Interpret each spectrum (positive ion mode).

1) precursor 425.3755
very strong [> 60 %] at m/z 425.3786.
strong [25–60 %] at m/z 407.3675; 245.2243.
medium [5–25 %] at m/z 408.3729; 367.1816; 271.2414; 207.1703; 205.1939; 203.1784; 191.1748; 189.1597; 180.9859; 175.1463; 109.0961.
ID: Composition C30H49O+; not identified further. RT 389 s.

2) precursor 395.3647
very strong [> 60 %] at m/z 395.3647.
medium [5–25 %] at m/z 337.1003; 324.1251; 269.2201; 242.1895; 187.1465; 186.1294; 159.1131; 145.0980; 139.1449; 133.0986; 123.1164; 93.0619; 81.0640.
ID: Ion formula probably C29H47+. This scan alone may not settle the call. RT 401 s.

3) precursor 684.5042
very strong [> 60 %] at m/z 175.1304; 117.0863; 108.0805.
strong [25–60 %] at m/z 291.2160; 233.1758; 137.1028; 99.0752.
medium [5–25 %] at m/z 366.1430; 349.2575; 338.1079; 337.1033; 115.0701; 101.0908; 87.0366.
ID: By mass alone: 108.0805 C7H10N+. RT 397 s.

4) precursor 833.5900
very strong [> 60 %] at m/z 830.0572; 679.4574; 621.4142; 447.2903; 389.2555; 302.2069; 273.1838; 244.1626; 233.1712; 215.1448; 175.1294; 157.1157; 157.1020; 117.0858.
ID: Ion formula probably C48H83NO8P+. The selected precursor is its M+1 isotope peak. RT 390 s.

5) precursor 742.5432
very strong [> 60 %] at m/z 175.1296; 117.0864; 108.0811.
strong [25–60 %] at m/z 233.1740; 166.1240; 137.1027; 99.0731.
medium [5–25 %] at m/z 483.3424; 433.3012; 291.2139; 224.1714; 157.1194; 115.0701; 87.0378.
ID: By mass alone: 108.0811 C7H10N+. RT 409 s.

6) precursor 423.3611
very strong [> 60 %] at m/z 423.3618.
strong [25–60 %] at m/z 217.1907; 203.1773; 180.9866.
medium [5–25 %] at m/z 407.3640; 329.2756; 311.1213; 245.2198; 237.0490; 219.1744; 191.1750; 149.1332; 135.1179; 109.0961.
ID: Ion formula probably C30H47O+. The call may need more than this one scan. RT 393 s.

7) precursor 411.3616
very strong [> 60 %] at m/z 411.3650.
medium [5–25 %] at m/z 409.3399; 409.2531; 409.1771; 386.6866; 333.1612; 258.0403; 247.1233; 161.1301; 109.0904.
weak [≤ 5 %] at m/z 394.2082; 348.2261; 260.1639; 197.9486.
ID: Ion formula probably C29H47O+. This scan alone may not settle the call. RT 395 s.

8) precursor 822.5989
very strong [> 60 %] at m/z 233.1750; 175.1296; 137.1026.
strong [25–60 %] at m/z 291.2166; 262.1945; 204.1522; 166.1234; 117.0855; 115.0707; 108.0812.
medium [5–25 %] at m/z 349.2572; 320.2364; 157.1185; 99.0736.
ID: By mass alone: 166.1234 C10H16NO+, 108.0812 C7H10N+. RT 390 s.

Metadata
Source: Homo sapiens
Acquired on: maXis
Sample: material: skin; clinical group: healthy
Title: DrugMetabolism
Repository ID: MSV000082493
